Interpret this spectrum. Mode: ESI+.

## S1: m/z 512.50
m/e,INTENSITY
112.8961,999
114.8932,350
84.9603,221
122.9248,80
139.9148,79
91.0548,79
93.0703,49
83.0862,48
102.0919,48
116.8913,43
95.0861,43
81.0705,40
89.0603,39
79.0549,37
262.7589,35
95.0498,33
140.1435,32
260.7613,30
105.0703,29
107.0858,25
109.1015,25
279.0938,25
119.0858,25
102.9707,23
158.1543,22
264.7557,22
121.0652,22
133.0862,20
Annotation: Reads as inorganic or metal-containing ion. This scan alone may not settle the call. Confidence 0.78. tR 9.2 min.

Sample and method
Species named by the depositors: Water
Study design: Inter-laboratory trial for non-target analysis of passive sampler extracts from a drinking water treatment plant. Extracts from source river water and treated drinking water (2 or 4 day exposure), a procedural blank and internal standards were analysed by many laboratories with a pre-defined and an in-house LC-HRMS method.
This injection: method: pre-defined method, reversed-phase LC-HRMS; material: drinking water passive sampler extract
